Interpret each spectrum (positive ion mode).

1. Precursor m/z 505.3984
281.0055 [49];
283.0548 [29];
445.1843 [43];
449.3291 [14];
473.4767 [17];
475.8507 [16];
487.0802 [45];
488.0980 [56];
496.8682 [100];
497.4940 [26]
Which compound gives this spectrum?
Best ion formula, uncertain: C30H53N2O4+. This scan alone may not settle the call. Some main peaks are unassigned, so the spectrum may be mixed. Observed at 1050 s.

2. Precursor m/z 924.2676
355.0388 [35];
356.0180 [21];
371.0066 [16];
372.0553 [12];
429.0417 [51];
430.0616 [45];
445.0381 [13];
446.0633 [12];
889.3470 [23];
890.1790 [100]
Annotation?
Likely siloxane background ion. This scan alone may not settle the call. Observed at 1051 s.

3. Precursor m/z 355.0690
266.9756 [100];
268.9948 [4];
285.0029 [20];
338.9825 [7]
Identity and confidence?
Likely siloxane background ion. This scan alone may not settle the call. Observed at 1057 s.

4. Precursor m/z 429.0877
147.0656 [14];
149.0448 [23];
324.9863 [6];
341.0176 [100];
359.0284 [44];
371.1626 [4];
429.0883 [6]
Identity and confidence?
Likely siloxane background ion. Observed at 1059 s.

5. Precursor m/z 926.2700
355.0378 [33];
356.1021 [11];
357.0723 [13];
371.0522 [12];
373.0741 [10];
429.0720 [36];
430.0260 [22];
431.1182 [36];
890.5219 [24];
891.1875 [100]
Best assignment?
Likely siloxane background ion. This scan alone may not settle the call. Observed at 1061 s.

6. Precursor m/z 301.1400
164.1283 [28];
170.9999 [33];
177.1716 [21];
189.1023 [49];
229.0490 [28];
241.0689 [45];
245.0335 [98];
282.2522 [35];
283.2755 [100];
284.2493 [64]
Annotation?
The ion is C16H22NaO4+. This ion alone may not settle the call. Observed at 1068 s.

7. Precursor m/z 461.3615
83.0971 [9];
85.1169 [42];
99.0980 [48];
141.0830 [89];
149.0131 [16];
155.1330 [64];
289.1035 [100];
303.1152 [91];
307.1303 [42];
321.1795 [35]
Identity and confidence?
The ion is C29H49O4+. This scan alone may not settle the call. Some main peaks are unassigned, so the spectrum may be mixed. Observed at 1069 s.

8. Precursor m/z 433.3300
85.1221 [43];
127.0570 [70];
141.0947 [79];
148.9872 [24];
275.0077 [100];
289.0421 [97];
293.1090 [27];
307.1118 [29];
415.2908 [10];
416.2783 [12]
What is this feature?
Best ion formula, uncertain: C27H45O4+. This scan alone may not settle the call. Some main peaks are unassigned, so the spectrum may be mixed. Observed at 1076 s.

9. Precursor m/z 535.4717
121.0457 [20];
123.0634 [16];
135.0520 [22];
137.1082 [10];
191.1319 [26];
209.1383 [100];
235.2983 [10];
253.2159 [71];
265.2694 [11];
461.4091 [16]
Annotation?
The ion is C34H63O4+. This scan alone may not settle the call. Observed at 1079 s.

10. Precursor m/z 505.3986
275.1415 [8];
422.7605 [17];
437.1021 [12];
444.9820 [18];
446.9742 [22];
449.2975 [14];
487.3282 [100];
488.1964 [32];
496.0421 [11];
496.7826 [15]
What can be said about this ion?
Best ion formula, uncertain: C30H53N2O4+. This scan alone may not settle the call. Some main peaks are unassigned, so the spectrum may be mixed. Observed at 1082 s.

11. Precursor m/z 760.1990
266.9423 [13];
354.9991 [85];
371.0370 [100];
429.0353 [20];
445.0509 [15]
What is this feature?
Likely siloxane background ion. This scan alone may not settle the call. Observed at 1083 s.

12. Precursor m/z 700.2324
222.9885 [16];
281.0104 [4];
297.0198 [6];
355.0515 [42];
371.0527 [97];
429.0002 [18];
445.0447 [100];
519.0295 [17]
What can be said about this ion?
Likely siloxane background ion. This scan alone may not settle the call. Observed at 1094 s.

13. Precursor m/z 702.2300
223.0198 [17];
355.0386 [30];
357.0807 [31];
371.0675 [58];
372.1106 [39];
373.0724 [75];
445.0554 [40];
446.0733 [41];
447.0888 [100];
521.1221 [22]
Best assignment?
Likely siloxane background ion. This scan alone may not settle the call. Observed at 1095 s.

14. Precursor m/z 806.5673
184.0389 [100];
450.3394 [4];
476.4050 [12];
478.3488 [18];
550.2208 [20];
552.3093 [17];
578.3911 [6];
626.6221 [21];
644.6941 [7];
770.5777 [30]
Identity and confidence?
Probably PC 38:6, C46H80NO8P, as [M+H]+. Observed at 1102 s.
Peak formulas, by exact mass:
m/z 184.0389 C11H6NO2+
m/z 552.3093 C29H47NO7P+
m/z 626.6221 C43H80NO+

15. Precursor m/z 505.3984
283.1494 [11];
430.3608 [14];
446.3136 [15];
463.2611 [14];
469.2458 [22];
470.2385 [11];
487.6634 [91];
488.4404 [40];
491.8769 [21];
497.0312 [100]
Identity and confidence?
Best ion formula, uncertain: C30H53N2O4+. This scan alone may not settle the call. Observed at 1111 s.

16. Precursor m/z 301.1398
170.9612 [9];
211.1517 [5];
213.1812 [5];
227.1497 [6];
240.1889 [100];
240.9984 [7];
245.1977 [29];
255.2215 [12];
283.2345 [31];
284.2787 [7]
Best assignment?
The ion is C16H22NaO4+. This ion alone may not settle the call. Observed at 1115 s.

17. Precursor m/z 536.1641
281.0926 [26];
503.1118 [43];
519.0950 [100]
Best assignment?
Likely siloxane background ion. This scan alone may not settle the call. Observed at 1116 s.

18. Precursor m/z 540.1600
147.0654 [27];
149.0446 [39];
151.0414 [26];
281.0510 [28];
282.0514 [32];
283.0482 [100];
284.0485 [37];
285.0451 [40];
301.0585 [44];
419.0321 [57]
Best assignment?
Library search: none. No formula scored well. Low-mass fragments fit 149.0446 C5H9O5+, 147.0654 C6H11O4+. Observed at 1119 s.

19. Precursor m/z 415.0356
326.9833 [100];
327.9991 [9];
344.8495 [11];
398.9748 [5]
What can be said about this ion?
Likely inorganic or metal-containing ion. This scan alone may not settle the call. Observed at 1121 s.

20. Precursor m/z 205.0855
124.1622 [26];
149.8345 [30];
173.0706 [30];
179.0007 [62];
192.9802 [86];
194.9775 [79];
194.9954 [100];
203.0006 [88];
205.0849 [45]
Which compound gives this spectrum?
Best ion formula, uncertain: C12H13O3+. This scan alone may not settle the call. Observed at 1128 s.

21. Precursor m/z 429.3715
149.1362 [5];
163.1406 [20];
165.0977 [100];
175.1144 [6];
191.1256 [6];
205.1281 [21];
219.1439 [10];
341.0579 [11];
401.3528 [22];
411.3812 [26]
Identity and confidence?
Best ion formula, uncertain: C29H49O2+. This scan alone may not settle the call. Some main peaks are unassigned, so the spectrum may be mixed. Observed at 1134 s.

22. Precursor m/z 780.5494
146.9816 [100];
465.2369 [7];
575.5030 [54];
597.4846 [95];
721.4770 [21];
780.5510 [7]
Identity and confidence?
C42H80NNaO8P+; most likely C42H80NO8P as [M+Na]+. No structure assigned. Likely class: Glycerophospholipids. Observed at 1135 s.
Peak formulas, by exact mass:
m/z 146.9816 C2H5NaO4P+
m/z 465.2369 C23H39NaO6P+
m/z 575.5030 C37H67O4+
m/z 721.4770 C39H71NaO8P+ (loss of C3H9N)
m/z 780.5510 C42H80NNaO8P+ precursor

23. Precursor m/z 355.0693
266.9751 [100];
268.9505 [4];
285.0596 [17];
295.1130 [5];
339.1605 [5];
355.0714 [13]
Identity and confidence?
Likely inorganic or metal-containing ion. This scan alone may not settle the call. Observed at 1138 s.

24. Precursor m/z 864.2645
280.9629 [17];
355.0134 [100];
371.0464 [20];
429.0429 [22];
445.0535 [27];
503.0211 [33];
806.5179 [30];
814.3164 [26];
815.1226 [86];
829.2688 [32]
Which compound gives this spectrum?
Likely siloxane background ion. This scan alone may not settle the call. Observed at 1140 s.

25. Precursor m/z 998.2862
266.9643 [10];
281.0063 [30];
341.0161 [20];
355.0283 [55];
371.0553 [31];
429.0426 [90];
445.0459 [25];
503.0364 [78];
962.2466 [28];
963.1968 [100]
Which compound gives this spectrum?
Likely siloxane background ion. This scan alone may not settle the call. Observed at 1143 s.

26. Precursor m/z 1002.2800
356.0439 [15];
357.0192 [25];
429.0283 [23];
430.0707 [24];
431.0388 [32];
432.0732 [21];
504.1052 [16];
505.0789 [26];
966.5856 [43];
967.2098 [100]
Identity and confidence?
Likely siloxane background ion. This scan alone may not settle the call. Observed at 1145 s.

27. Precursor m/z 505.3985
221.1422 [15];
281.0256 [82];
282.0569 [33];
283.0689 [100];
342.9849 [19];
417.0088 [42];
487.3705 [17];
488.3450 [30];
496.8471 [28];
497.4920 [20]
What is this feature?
Best ion formula, uncertain: C30H53N2O4+. This scan alone may not settle the call. Some main peaks are unassigned, so the spectrum may be mixed. Observed at 1150 s.

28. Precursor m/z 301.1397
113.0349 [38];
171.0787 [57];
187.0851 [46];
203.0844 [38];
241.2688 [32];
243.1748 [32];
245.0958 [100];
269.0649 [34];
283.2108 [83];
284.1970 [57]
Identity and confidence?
The ion is C16H22NaO4+. This ion alone may not settle the call. Observed at 1150 s.

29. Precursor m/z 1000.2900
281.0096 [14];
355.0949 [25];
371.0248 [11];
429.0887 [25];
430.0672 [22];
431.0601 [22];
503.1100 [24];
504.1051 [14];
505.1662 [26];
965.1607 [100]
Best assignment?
Likely siloxane background ion. This scan alone may not settle the call. Observed at 1154 s.

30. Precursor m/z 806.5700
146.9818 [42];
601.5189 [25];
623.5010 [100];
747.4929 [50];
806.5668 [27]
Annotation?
Best ion formula, uncertain: C46H81NO8P+. This scan alone may not settle the call. Observed at 1168 s.
Peak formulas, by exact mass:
m/z 601.5189 C39H69O4+
m/z 747.4929 C43H72O8P+ (loss of C3H9N)
m/z 806.5668 C46H81NO8P+ precursor

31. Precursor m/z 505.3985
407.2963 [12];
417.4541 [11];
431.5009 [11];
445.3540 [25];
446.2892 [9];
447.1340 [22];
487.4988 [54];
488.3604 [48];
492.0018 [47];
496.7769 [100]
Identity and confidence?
Best ion formula, uncertain: C30H53N2O4+. This scan alone may not settle the call. Observed at 1172 s.

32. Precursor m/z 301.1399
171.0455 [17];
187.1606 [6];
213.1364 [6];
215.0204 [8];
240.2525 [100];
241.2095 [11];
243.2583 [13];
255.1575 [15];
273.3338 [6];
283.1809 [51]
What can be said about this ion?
The ion is C16H22NaO4+. This ion alone may not settle the call. Observed at 1173 s.

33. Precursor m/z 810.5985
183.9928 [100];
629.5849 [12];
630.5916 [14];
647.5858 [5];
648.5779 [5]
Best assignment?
Best ion formula, uncertain: C46H85NO8P+. Likely class: Glycerophospholipids. Observed at 1177 s.
Peak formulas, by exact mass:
m/z 183.9928 C7H5O4P+•
m/z 629.5849 C42H77O3+

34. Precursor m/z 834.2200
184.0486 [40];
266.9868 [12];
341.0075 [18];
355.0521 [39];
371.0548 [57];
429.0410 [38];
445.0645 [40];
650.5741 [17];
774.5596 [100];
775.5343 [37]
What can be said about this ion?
Likely siloxane background ion. This scan alone may not settle the call. Observed at 1178 s.

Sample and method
Sample origin: Homo sapiens
Mass spectrometer: LTQ Velos ETD
Clinical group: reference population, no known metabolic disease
Method: LC-MS/MS lipidomics, positive mode
Material: cerebrospinal fluid
Study: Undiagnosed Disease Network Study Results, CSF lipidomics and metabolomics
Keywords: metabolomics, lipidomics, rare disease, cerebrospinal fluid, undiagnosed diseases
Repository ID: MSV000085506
